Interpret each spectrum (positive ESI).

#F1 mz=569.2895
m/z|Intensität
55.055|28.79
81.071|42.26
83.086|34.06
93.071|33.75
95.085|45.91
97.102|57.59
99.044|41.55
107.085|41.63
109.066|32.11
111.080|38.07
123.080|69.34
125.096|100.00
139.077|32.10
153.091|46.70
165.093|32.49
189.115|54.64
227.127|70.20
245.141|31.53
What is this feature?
Low-mass fragments fit 109.066 C7H9O+, 107.085 C8H11+, 97.102 C7H13+, 95.085 C7H11+, 93.071 C7H9+, 83.086 C6H11+, 81.071 C6H9+, 55.055 C4H7+. It comes off at 4.6 min.

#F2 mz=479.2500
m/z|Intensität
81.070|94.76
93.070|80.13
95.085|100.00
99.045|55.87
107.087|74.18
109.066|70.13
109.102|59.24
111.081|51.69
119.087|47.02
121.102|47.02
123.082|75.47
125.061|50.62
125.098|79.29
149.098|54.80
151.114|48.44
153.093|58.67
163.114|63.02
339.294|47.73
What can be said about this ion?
Low-mass fragments fit 125.061 C7H9O2+, 111.081 C7H11O+, 109.102 C8H13+, 109.066 C7H9O+, 107.087 C8H11+, 95.085 C7H11+, 93.070 C7H9+, 81.070 C6H9+. It comes off at 4.7 min.

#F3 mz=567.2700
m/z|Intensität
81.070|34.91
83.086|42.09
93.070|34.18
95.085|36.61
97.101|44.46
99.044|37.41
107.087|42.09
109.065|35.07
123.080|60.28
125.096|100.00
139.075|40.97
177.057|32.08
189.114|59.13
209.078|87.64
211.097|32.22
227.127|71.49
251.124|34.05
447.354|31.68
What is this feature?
Low-mass fragments fit 107.087 C8H11+, 97.101 C7H13+, 95.085 C7H11+, 93.070 C7H9+, 83.086 C6H11+, 81.070 C6H9+. It comes off at 4.2 min.

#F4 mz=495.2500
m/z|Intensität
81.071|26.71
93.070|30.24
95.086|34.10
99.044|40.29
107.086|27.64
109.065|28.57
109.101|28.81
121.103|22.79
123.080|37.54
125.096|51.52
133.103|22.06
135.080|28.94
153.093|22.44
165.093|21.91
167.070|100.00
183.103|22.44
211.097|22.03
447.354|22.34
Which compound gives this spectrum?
Low-mass fragments fit 109.101 C8H13+, 107.086 C8H11+, 95.086 C7H11+, 93.070 C7H9+, 81.071 C6H9+. It comes off at 4.4 min.

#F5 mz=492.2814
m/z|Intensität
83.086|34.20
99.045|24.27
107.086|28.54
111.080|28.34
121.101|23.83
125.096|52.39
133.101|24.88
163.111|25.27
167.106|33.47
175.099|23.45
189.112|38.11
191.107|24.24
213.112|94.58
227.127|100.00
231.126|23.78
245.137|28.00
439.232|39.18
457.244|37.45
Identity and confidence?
Tentative composition C23H42NO10+. Estimated probability 0.81. It comes off at 3.8 min.
Assigned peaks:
- 83.086: C6H11+
- 99.045: C5H7O2+
- 107.086: C8H11+
- 111.080: C7H11O+
- 133.101: C10H13+
- 163.111: C11H15O+
- 167.106: C10H15O2+
- 189.112: C9H17O4+
- 191.107: C12H15O2+
- 213.112: C11H17O4+
- 227.127: C12H19O4+
- 245.137: C12H21O5+
- 439.232: C23H35O8+ (2 H2O + NH3 lost)
- 457.244: C23H37O9+ (H2O + NH3 lost)

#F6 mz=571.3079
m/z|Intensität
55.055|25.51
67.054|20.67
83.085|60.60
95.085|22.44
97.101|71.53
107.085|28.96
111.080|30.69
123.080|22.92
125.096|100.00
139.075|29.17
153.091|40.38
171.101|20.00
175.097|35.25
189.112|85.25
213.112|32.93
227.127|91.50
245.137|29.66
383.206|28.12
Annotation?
Likely formula C29H46O11 ([M+H]+, ion C29H47O11+). Estimated probability 0.74. It comes off at 4.7 min.
Assigned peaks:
- 55.055: C4H7+
- 67.054: C5H7+
- 83.085: C6H11+
- 95.085: C7H11+
- 97.101: C7H13+
- 107.085: C8H11+
- 111.080: C7H11O+
- 139.075: C8H11O2+
- 171.101: C9H15O3+
- 175.097: C8H15O4+
- 189.112: C9H17O4+
- 213.112: C11H17O4+
- 227.127: C12H19O4+
- 245.137: C12H21O5+
- 383.206: C20H31O7+

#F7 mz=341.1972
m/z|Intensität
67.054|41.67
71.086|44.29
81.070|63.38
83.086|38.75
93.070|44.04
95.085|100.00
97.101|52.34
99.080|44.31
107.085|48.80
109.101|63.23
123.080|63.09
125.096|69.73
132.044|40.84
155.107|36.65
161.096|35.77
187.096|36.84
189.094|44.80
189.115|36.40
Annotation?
Likely formula C18H28O6 ([M+H]+, ion C18H29O6+). Estimated probability 0.79. It comes off at 4.6 min.
Assigned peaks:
- 67.054: C5H7+
- 71.086: C5H11+
- 81.070: C6H9+
- 83.086: C6H11+
- 93.070: C7H9+
- 95.085: C7H11+
- 97.101: C7H13+
- 99.080: C6H11O+
- 107.085: C8H11+
- 109.101: C8H13+
- 155.107: C9H15O2+
- 161.096: C11H13O+
- 187.096: C9H15O4+

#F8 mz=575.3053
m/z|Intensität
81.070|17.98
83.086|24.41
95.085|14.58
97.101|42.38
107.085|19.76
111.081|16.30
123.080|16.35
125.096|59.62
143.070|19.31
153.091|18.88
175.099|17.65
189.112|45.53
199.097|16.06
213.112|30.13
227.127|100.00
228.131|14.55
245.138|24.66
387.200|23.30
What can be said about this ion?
Tentative composition C28H47O12+. It comes off at 4.5 min.
Assigned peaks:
- 81.070: C6H9+
- 83.086: C6H11+
- 95.085: C7H11+
- 97.101: C7H13+
- 107.085: C8H11+
- 111.081: C7H11O+
- 143.070: C7H11O3+
- 189.112: C9H17O4+
- 199.097: C10H15O4+
- 213.112: C11H17O4+
- 227.127: C12H19O4+
- 245.138: C12H21O5+
- 387.200: C19H31O8+

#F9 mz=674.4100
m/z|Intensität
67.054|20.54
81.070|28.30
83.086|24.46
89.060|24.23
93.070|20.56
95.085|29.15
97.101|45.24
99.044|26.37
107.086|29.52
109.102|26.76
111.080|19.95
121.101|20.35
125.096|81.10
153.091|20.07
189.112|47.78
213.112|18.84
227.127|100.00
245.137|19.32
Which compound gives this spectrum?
Low-mass fragments fit 109.102 C8H13+, 107.086 C8H11+, 97.101 C7H13+, 95.085 C7H11+, 93.070 C7H9+, 89.060 C4H9O2+, 83.086 C6H11+, 81.070 C6H9+, 67.054 C5H7+. Often a marker: 89.060 (polyethylene glycol unit); isomers are possible. Tentative formulas, best first: C34H60NO12+ 0.12. It comes off at 5.0 min.

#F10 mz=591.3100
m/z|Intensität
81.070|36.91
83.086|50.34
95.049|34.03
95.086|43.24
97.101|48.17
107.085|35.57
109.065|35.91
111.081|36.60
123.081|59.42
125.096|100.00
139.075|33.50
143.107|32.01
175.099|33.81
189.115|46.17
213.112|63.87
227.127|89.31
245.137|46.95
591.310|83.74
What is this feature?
Tentative composition C30H48NaO10+. Another ion of the same compound would help confirm this. Estimated probability 0.60. It comes off at 3.9 min.
Assigned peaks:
- 81.070: C6H9+
- 83.086: C6H11+
- 95.049: C6H7O+
- 95.086: C7H11+
- 97.101: C7H13+
- 107.085: C8H11+
- 109.065: C7H9O+
- 111.081: C7H11O+
- 139.075: C8H11O2+
- 143.107: C8H15O2+
- 213.112: C11H17O4+
- 227.127: C12H19O4+
- 591.310: C30H48NaO10+ (precursor)

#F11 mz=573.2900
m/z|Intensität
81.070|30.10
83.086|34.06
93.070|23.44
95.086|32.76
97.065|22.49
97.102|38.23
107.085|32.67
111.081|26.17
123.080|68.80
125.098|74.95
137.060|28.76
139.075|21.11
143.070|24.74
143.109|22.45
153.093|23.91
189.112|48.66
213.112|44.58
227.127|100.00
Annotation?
Low-mass fragments fit 107.085 C8H11+, 97.102 C7H13+, 95.086 C7H11+, 93.070 C7H9+, 83.086 C6H11+, 81.070 C6H9+. It comes off at 4.3 min.

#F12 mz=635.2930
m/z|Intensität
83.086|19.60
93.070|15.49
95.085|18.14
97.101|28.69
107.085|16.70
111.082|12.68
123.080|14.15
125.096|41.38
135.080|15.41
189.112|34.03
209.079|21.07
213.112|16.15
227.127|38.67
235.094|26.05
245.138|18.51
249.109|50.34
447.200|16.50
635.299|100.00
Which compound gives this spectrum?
Low-mass fragments fit 111.082 C7H11O+, 107.085 C8H11+, 97.101 C7H13+, 95.085 C7H11+, 93.070 C7H9+, 83.086 C6H11+. It comes off at 4.8 min.

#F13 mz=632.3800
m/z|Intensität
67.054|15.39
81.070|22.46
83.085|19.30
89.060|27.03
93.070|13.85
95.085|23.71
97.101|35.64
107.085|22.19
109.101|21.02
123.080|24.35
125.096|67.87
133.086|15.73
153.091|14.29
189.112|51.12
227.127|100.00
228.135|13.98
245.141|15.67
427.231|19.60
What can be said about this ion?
Low-mass fragments fit 109.101 C8H13+, 107.085 C8H11+, 97.101 C7H13+, 95.085 C7H11+, 93.070 C7H9+, 89.060 C4H9O2+, 83.085 C6H11+, 81.070 C6H9+, 67.054 C5H7+. Often a marker: 89.060 (polyethylene glycol unit); isomers are possible. Tentative formulas, best first: C35H54NO9+ 0.10. It comes off at 5.0 min.

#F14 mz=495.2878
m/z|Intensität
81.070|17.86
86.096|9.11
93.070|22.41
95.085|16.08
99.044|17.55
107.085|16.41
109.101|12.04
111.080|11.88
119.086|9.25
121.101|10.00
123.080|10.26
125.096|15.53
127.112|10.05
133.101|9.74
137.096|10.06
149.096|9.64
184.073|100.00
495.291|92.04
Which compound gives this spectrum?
Low-mass fragments fit 133.101 C10H13+, 119.086 C9H11+, 109.101 C8H13+, 107.085 C8H11+, 95.085 C7H11+, 93.070 C7H9+, 86.096 C5H12N+, 81.070 C6H9+. Tentative formulas, best first: C26H43N2O5S+ 0.21. It comes off at 5.1 min.

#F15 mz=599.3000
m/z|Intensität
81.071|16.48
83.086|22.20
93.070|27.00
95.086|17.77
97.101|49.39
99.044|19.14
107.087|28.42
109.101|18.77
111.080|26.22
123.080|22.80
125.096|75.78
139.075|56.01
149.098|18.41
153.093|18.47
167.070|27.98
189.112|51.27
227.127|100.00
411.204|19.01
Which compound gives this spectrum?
Likely formula C30H46O12 ([M+H]+, ion C30H47O12+). Estimated probability 0.75. It comes off at 4.4 min.
Assigned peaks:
- 81.071: C6H9+
- 83.086: C6H11+
- 93.070: C7H9+
- 95.086: C7H11+
- 97.101: C7H13+
- 99.044: C5H7O2+
- 107.087: C8H11+
- 109.101: C8H13+
- 111.080: C7H11O+
- 139.075: C8H11O2+
- 167.070: C9H11O3+
- 189.112: C9H17O4+
- 227.127: C12H19O4+
- 411.204: C21H31O8+

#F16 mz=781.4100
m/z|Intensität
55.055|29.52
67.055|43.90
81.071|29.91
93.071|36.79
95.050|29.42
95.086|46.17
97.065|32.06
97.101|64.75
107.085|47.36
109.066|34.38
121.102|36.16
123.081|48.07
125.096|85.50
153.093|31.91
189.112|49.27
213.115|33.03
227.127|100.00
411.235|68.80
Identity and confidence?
Low-mass fragments fit 109.066 C7H9O+, 107.085 C8H11+, 97.101 C7H13+, 95.086 C7H11+, 95.050 C6H7O+, 93.071 C7H9+, 81.071 C6H9+, 67.055 C5H7+, 55.055 C4H7+. It comes off at 5.0 min.

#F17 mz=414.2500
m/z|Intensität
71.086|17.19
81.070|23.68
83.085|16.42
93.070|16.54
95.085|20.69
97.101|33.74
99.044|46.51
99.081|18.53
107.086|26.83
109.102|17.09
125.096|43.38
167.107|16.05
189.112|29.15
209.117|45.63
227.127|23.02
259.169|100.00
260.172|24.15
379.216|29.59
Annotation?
Low-mass fragments fit 109.102 C8H13+, 107.086 C8H11+, 99.081 C6H11O+, 97.101 C7H13+, 95.085 C7H11+, 93.070 C7H9+, 83.085 C6H11+, 81.070 C6H9+, 71.086 C5H11+. It comes off at 4.5 min.

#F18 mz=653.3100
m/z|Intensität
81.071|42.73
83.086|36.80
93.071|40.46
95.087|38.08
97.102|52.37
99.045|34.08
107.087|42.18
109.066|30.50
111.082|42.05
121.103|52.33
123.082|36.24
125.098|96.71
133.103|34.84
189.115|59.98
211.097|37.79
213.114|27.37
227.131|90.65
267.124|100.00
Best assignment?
Low-mass fragments fit 109.066 C7H9O+, 107.087 C8H11+, 99.045 C5H7O2+, 97.102 C7H13+, 95.087 C7H11+, 93.071 C7H9+, 83.086 C6H11+, 81.071 C6H9+. It comes off at 4.5 min.

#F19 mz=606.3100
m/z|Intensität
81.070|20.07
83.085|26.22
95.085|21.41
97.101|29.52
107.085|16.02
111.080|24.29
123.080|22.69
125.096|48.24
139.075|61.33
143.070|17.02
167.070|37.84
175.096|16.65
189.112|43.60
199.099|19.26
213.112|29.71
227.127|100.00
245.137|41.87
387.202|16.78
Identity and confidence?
Low-mass fragments fit 107.085 C8H11+, 97.101 C7H13+, 95.085 C7H11+, 83.085 C6H11+, 81.070 C6H9+. Tentative formulas, best first: C28H48NO13+ 0.20. It comes off at 4.0 min.

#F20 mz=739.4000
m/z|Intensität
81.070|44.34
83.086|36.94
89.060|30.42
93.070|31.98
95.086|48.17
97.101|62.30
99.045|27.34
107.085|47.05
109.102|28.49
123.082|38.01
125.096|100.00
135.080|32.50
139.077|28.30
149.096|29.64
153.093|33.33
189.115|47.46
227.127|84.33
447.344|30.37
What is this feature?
Low-mass fragments fit 109.102 C8H13+, 107.085 C8H11+, 97.101 C7H13+, 95.086 C7H11+, 93.070 C7H9+, 89.060 C4H9O2+, 83.086 C6H11+, 81.070 C6H9+. Often a marker: 89.060 (polyethylene glycol unit); isomers are possible. It comes off at 5.0 min.

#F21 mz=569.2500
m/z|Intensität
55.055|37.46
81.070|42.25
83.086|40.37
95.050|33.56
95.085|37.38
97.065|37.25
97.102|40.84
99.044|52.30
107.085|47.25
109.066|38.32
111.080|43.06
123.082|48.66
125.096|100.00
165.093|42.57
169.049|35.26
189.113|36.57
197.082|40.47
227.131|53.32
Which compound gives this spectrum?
Low-mass fragments fit 109.066 C7H9O+, 97.102 C7H13+, 95.085 C7H11+, 95.050 C6H7O+, 83.086 C6H11+, 81.070 C6H9+, 55.055 C4H7+. It comes off at 4.1 min.

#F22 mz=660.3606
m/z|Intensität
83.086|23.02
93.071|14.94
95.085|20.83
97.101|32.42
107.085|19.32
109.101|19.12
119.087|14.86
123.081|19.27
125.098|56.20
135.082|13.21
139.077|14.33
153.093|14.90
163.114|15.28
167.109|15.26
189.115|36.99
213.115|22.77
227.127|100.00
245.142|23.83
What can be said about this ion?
Low-mass fragments fit 109.101 C8H13+, 107.085 C8H11+, 97.101 C7H13+, 95.085 C7H11+, 93.071 C7H9+, 83.086 C6H11+. It comes off at 4.6 min.

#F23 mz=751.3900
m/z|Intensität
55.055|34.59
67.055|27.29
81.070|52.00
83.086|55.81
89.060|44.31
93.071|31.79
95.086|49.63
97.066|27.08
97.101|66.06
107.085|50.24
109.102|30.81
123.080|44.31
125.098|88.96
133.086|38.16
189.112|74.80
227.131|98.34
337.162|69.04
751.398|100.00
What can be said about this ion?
Low-mass fragments fit 109.102 C8H13+, 107.085 C8H11+, 97.101 C7H13+, 97.066 C6H9O+, 95.086 C7H11+, 93.071 C7H9+, 89.060 C4H9O2+, 83.086 C6H11+, 81.070 C6H9+, 67.055 C5H7+, 55.055 C4H7+. Often a marker: 89.060 (polyethylene glycol unit); isomers are possible. It comes off at 5.1 min.

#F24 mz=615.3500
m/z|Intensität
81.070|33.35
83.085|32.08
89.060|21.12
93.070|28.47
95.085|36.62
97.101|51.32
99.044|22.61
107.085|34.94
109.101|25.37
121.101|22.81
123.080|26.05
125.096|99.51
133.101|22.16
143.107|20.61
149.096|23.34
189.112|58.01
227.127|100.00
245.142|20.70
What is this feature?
Low-mass fragments fit 133.101 C10H13+, 109.101 C8H13+, 107.085 C8H11+, 97.101 C7H13+, 95.085 C7H11+, 93.070 C7H9+, 89.060 C4H9O2+, 83.085 C6H11+, 81.070 C6H9+. Often a marker: 89.060 (polyethylene glycol unit); isomers are possible. Tentative formulas, best first: C35H51O9+ 0.13. It comes off at 5.0 min.

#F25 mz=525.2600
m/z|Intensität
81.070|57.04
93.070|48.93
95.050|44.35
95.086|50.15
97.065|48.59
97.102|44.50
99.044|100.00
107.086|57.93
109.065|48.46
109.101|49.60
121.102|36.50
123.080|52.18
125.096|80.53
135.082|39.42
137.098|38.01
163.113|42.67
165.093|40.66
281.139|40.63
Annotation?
Low-mass fragments fit 109.101 C8H13+, 107.086 C8H11+, 97.102 C7H13+, 95.086 C7H11+, 93.070 C7H9+, 81.070 C6H9+. It comes off at 4.5 min.

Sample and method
Source: Homo sapiens
MS platform: Q Exactive
Preparation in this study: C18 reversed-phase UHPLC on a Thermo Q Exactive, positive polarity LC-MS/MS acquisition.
Material: feces
Method: C18 RP-UHPLC, positive mode, Q Exactive
Study: ONR HumanStudy
Accession: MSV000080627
